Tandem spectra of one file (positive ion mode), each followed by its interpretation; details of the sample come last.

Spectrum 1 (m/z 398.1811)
381.193/49 381.154/74 [C19H25O8+ (NH3 lost)] 363.181/100 363.143/98 [C19H23O7+ (H2O + NH3 lost)] 349.128/47 [C18H21O7+ (CH7NO lost)]
345.170/73 345.133/36 [C19H21O6+ (2 H2O + NH3 lost)] 335.186/26 335.149/54 [C18H23O6+ (CH5NO2 lost)] 331.155/32
331.118/35 [C18H19O6+ (CH9NO2 lost)] 321.170/34 [C18H25O5+ (CH3NO3 lost)] 321.134/29 [C17H21O6+ (C2H7NO2 lost)] 317.175/56 317.139/53 [C18H21O5+ (CH7NO3 lost)]
303.159/34 [C18H23O4+ (CH5NO4 lost)] 303.123/48 [C17H19O5+ (C2H9NO3 lost)] 299.164/34 289.144/32 [C17H21O4+] 285.149/35 [C18H21O3+]
285.113/31 [C17H17O4+] 275.128/32 [C16H19O4+] 271.133/31 [C17H19O3+] 257.154/27 [C17H21O2+] 257.118/29 [C16H17O3+]
243.138/31 [C16H19O2+] 229.123/29 [C15H17O2+] 131.070/31 [C6H11O3+]
Interpretation: Likely formula C19H24O8 ([M+NH4]+, ion C19H28NO8+). Confidence 0.97. Elutes at 395 s.

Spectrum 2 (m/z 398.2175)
381.192/45 381.154/85 363.181/97 [C20H27O6+ (H2O + NH3 lost)] 363.143/100 349.128/53
345.170/74 [C20H25O5+ (2 H2O + NH3 lost)] 345.133/37 335.186/29 [C19H27O5+ (CH5NO2 lost)] 335.149/59 [C18H23O6+ (C2H9NO lost)] 331.155/29 [C19H23O5+ (CH9NO2 lost)]
331.118/35 327.159/27 [C20H23O4+ (H9NO3 lost)] 321.170/44 [C18H25O5+ (C2H7NO2 lost)] 321.134/32 [C17H21O6+ (C3H11NO lost)] 317.175/58 [C19H25O4+ (CH7NO3 lost)]
317.139/50 [C18H21O5+ (C2H11NO2 lost)] 303.159/40 [C18H23O4+ (C2H9NO3 lost)] 303.123/53 [C17H19O5+ (C3H13NO2 lost)] 299.164/34 [C19H23O3+ (CH9NO4 lost)] 289.144/33 [C17H21O4+]
285.149/38 [C18H21O3+] 285.113/31 [C17H17O4+] 275.128/31 271.133/31 [C17H19O3+] 257.117/35
243.138/30 229.122/29 215.107/28 [C14H15O2+]
Interpretation: Likely formula C20H28O7 ([M+NH4]+, ion C20H32NO7+). Confidence 0.99. Elutes at 395 s.

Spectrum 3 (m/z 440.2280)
423.205/51 423.164/64 408.231/69 405.192/100 405.154/100
391.139/44 387.181/79 [C22H27O6+ (2 H2O + NH3 lost)] 387.143/35 377.198/31 377.160/49 [C20H25O7+ (C2H9NO lost)]
373.166/35 373.128/36 369.170/36 [C22H25O5+ (H9NO3 lost)] 363.144/38 [C19H23O7+ (C3H11NO lost)] 359.186/63 [C21H27O5+ (CH7NO3 lost)]
359.149/44 [C20H23O6+ (C2H11NO2 lost)] 345.171/44 [C20H25O5+ (C2H9NO3 lost)] 345.133/46 [C19H21O6+ (C3H13NO2 lost)] 341.176/41 [C21H25O4+ (CH9NO4 lost)] 331.155/35 [C19H23O5+]
327.160/42 [C20H23O4+] 327.123/37 [C19H19O5+] 317.139/33 313.144/34 [C19H21O4+] 299.165/36 [C19H23O3+]
299.128/41 285.149/31 281.154/29 [C19H21O2+]
Interpretation: Likely formula C22H30O8 ([M+NH4]+, ion C22H34NO8+). Confidence 0.98. Elutes at 396 s.

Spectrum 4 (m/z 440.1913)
423.207/41 423.166/63 [C21H27O9+ (NH3 lost)] 408.231/100 405.193/89 405.154/75 [C21H25O8+ (H2O + NH3 lost)]
391.178/25 391.140/41 [C20H23O8+ (CH7NO lost)] 387.182/61 377.199/29 377.161/51 [C20H25O7+ (CH5NO2 lost)]
373.167/32 373.129/32 [C20H21O7+ (CH9NO2 lost)] 369.171/25 363.145/29 359.187/55
359.149/42 [C20H23O6+ (CH7NO3 lost)] 345.171/41 345.134/43 [C19H21O6+ (C2H9NO3 lost)] 341.176/44 331.155/32 [C19H23O5+]
327.161/44 327.123/32 [C19H19O5+] 317.140/29 313.145/31 [C19H21O4+] 299.165/31 [C19H23O3+]
299.129/29 [C18H19O4+] 285.149/25 [C18H21O3+] 285.113/25
Interpretation: Likely formula C21H26O9 ([M+NH4]+, ion C21H30NO9+). Confidence 0.94. Elutes at 398 s.

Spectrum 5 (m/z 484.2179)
467.193/44 449.175/100 435.165/55 [C22H27O9+ (CH7NO lost)] 431.220/38 431.161/52
421.188/43 417.152/60 407.171/31 [C21H27O8+ (C2H7NO2 lost)] 403.174/50 399.137/37
389.159/69 [C21H25O7+ (C2H9NO3 lost)] 385.163/37 371.187/34 371.149/62 [C21H23O6+] 357.170/41 [C21H25O5+]
357.133/37 [C20H21O6+] 343.154/50 [C20H23O5+] 329.139/42 325.144/38 [C20H21O4+] 311.128/38
283.133/31 269.117/32 201.091/30 [C13H13O2+] 173.096/30 [C12H13O+] 135.080/32 [C9H11O+]
109.065/31 [C7H9O+] 99.044/35 [C5H7O2+] 95.049/36 [C6H7O+]
Interpretation: Likely formula C23H30O10 ([M+NH4]+, ion C23H34NO10+). Confidence 0.96. Elutes at 400 s.

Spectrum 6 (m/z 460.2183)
425.186/86 411.169/69 407.167/76 393.155/100 [C20H25O8+ (CH9NO2 lost)] 379.178/54
375.143/71 [C20H23O7+ (CH11NO3 lost)] 365.160/83 [C19H25O7+ (C2H9NO3 lost)] 365.122/44 [C18H21O8+ (C3H13NO2 lost)] 361.166/43 [C20H25O6+ (CH9NO4 lost)] 351.144/55 [C18H23O7+]
347.150/87 [C19H23O6+] 333.133/80 [C18H21O6+] 329.138/52 [C19H21O5+] 319.154/43 [C18H23O5+] 315.123/67 [C18H19O5+]
305.139/52 301.143/45 [C18H21O4+] 301.107/41 287.128/61 273.112/51
259.133/43 245.117/58 [C15H17O3+] 219.102/41 [C13H15O3+] 167.071/45 [C9H11O3+] 155.071/65 [C8H11O3+]
153.055/42 [C8H9O3+] 135.080/41 [C9H11O+] 95.049/50 [C6H7O+]
Interpretation: Likely formula C21H30O10 ([M+NH4]+, ion C21H34NO10+). Confidence 0.86. Elutes at 401 s.

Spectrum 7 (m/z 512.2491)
495.235/49 477.225/100 477.172/70 459.204/77 449.173/51
445.196/60 [C20H31NO10+•] 431.220/50 431.161/51 427.179/50 417.203/52
417.145/55 399.186/77 381.173/49 357.134/53 353.176/53 [C22H25O4+]
311.128/50 215.107/49 [C14H15O2+] 173.096/52 [C12H13O+] 167.071/49 [C9H11O3+] 135.081/57 [C9H11O+]
121.101/50 [C9H13+] 121.065/48 [C8H9O+] 119.086/52 [C9H11+] 109.065/62 [C7H9O+] 107.086/53 [C8H11+]
99.044/60 [C5H7O2+] 95.086/56 [C7H11+] 95.049/59 [C6H7O+]
Interpretation: The ion is C25H38NO10+. This scan alone may not settle the call. Confidence 0.97. Elutes at 405 s.

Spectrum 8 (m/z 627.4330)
627.433/100 [C32H59N4O8+ (precursor)] 609.423/13 [C32H57N4O7+ (H2O lost)] 482.322/33 [C25H44N3O6+] 372.286/65 [C19H38N3O4+] 355.260/26 [C19H35N2O4+]
337.213/13 [C18H29N2O4+] 336.228/7 [C18H30N3O3+] 256.155/39 [C13H22NO4+] 228.159/17 [C12H22NO3+] 224.128/47 [C12H18NO3+]
210.149/73 [C12H20NO2+] 209.165/14 [C12H21N2O+] 206.118/31 [C12H16NO2+] 182.154/14 [C11H20NO+] 180.138/6 [C11H18NO+]
178.122/8 [C11H16NO+] 135.081/6 [C9H11O+] 129.091/49 [C7H13O2+] 128.071/11 [C6H10NO2+] 123.081/5 [C8H11O+]
114.091/71 [C6H12NO+] 111.044/9 [C6H7O2+] 109.065/8 [C7H9O+] 107.086/6 [C8H11+] 100.112/20 [C6H14N+]
96.081/36 [C6H10N+] 95.049/9 [C6H7O+] 93.070/6 [C7H9+]
Interpretation: [M+H]+ of C32H58N4O8; a weak lead is COC(=O)CCCCCNC(=O)CCCCCNC(=O)CCCCCNC(=O)CCCCCNC(=O)CCCCC(=O)OC or something close to it. Class: Fatty Acyls. Confidence 0.52. Elutes at 414 s.
Candidates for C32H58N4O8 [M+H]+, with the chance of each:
- COC(=O)CCCCCNC(=O)CCCCC(=O)NCCCCCCNC(=O)CCCCC(=O)NCCCCCC(=O)OC (in silico) 9%
- COC(=O)CCCCCNC(=O)CCCCCNC(=O)CCCCCNC(=O)CCCCCNC(=O)CCCCC(=O)OC 5%
- none of these 86%

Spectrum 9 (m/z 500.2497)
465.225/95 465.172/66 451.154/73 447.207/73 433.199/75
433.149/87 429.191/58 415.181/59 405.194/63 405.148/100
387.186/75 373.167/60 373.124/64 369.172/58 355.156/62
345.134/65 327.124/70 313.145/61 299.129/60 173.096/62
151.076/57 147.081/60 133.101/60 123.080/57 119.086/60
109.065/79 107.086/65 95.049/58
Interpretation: The ion is C24H38NO10+. This scan alone may not settle the call. Elutes at 414 s.

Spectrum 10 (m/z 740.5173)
740.517/65 [C38H70N5O9+ (precursor)] 722.508/6 [C38H68N5O8+ (H2O lost)] 708.488/7 595.407/7 [C31H55N4O7+] 485.370/19 [C25H49N4O5+]
482.323/9 [C25H44N3O6+] 372.286/15 [C19H38N3O4+] 369.238/8 [C19H33N2O5+] 355.260/9 [C19H35N2O4+] 337.213/15 [C18H29N2O4+]
336.228/8 [C18H30N3O3+] 259.202/6 [C13H27N2O3+] 256.155/13 [C13H22NO4+] 242.175/9 [C13H24NO3+] 228.160/14 [C12H22NO3+]
227.176/6 [C12H23N2O2+] 224.128/13 [C12H18NO3+] 210.149/100 [C12H20NO2+] 209.165/22 [C12H21N2O+] 206.118/10 [C12H16NO2+]
182.154/22 [C11H20NO+] 140.071/4 [C7H10NO2+] 129.091/16 [C7H13O2+] 128.071/9 [C6H10NO2+] 114.091/22 [C6H12NO+]
111.044/8 [C6H7O2+] 100.112/24 [C6H14N+] 96.081/10 [C6H10N+]
Interpretation: [M+H]+ of C38H69N5O9; a weak lead is COC(=O)CCCCCNC(=O)CCCCCNC(=O)CCCCCNC(=O)CCCCCNC(=O)CCCCCNC(=O)CCCCC(=O)OC or something close to it. Class: Fatty Acyls. Confidence 0.51. Elutes at 414 s.
Candidates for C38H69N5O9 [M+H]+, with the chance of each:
- COC(=O)CCCCCNC(=O)CCCCCNC(=O)CCCCCNC(=O)CCCCCNC(=O)CCCCCNC(=O)CCCCC(=O)OC 27%
- none of these 73%

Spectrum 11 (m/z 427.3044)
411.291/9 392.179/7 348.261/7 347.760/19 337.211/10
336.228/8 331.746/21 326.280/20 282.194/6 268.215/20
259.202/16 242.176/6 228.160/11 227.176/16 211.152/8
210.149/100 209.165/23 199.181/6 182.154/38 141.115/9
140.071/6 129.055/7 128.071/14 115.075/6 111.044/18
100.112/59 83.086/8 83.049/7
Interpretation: Fragments with one fitting formula: 140.071 C7H10NO2+, 129.055 C6H9O3+, 128.071 C6H10NO2+, 115.075 C6H11O2+, 111.044 C6H7O2+, 100.112 C6H14N+, 83.086 C6H11+, 83.049 C5H7O+. No confident formula. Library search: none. Elutes at 415 s.

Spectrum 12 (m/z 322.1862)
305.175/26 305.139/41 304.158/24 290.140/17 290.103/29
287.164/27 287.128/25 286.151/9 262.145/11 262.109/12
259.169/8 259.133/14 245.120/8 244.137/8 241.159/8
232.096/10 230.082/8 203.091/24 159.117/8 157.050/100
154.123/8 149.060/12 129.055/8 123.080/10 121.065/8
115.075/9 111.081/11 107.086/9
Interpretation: Tentative composition C14H28NO7+. Elutes at 417 s.

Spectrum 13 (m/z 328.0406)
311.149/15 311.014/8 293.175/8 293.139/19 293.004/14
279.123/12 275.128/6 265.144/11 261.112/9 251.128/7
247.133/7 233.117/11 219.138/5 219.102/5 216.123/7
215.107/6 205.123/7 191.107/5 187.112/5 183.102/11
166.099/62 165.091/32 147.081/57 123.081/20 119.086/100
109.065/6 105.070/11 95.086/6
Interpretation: Losses from the precursor: H2O + NH3 to 293.004. Fragments with one fitting formula: 123.081 C8H11O+, 119.086 C9H11+, 109.065 C7H9O+, 105.070 C8H9+, 95.086 C7H11+. Ranked ion formulas (unconfirmed): C14H15ClNO4S+ 0.38. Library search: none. Elutes at 421 s.

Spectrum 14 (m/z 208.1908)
191.164/43 [C10H23O3+ (NH3 lost)] 191.128/9 173.154/16 [C10H21O2+ (H2O + NH3 lost)] 143.997/1 135.065/10
131.107/2 117.091/7 117.055/100 115.112/70 [C7H15O+ (C3H11NO2 lost)] 103.039/17
101.096/2 97.101/10 [C7H13+] 84.960/4
Interpretation: Likely formula C10H22O3 ([M+NH4]+, ion C10H26NO3+). Class: Organooxygen compounds. Confidence 0.80. Elutes at 423 s.
Candidates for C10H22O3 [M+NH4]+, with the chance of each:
- 1-(1-butoxypropan-2-yloxy)propan-2-ol, CCCCOCC(C)OCC(C)O 17%
- none of these 83%

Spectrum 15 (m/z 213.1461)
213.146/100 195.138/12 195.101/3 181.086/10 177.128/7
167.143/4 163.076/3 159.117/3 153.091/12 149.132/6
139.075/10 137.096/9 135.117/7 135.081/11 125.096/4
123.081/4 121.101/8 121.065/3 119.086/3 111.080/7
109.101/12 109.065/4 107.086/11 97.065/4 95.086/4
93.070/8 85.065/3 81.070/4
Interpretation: The ion is C10H22NaO3+. This ion alone may not settle the call. Elutes at 423 s.

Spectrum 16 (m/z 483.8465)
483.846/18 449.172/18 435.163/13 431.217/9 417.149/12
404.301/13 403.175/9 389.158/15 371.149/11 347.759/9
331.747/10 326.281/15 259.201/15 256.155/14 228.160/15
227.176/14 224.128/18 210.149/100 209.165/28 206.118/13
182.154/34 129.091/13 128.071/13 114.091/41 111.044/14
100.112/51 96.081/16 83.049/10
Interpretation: Fragments with one fitting formula: 129.091 C7H13O2+, 128.071 C6H10NO2+, 114.091 C6H12NO+, 111.044 C6H7O2+, 100.112 C6H14N+, 96.081 C6H10N+, 83.049 C5H7O+. No confident formula. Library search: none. Elutes at 424 s.

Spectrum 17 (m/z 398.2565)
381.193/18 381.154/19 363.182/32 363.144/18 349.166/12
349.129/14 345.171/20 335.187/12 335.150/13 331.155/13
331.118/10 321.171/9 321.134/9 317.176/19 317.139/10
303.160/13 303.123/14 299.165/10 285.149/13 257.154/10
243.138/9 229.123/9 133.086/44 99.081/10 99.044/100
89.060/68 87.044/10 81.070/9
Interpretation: Fragments with one fitting formula: 133.086 C6H13O3+, 99.081 C6H11O+, 99.044 C5H7O2+, 89.060 C4H9O2+, 87.044 C4H7O2+, 81.070 C6H9+. No confident formula. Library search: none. Elutes at 426 s.

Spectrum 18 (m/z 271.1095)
271.109/56 [C13H20O4P+ (precursor)] 221.117/1 215.047/100 [C9H12O4P+ (C4H8 lost)] 197.036/1 193.122/2
193.086/1 187.016/17 [C7H8O4P+ (C6H12 lost)] 179.107/1 179.070/2 175.112/1
175.016/2 151.075/2 147.117/1 135.080/1 133.101/1
123.080/1 117.070/4 115.054/2 111.081/1 107.085/1
98.984/2 91.054/1
Interpretation: Likely formula C13H19O4P ([M+H]+, ion C13H20O4P+). Confidence 0.86. Elutes at 427 s.

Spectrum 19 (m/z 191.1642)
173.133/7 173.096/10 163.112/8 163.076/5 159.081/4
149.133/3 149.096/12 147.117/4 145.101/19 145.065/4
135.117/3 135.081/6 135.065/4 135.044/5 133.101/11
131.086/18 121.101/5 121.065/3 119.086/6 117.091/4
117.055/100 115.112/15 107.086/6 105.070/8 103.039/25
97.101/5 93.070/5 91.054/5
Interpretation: Tentative composition C10H23O3+. Some main peaks are unassigned, so the spectrum may be mixed. Elutes at 428 s.

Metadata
Source given for the study: environmental samples
Instrument: Q Exactive
Study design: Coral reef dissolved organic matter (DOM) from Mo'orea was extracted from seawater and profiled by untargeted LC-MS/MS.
Sample metadata: material: seawater DOM (PPL extract); method: Q Exactive LC-MS/MS, PPL extract; setting: coral reef, Mo'orea
Study: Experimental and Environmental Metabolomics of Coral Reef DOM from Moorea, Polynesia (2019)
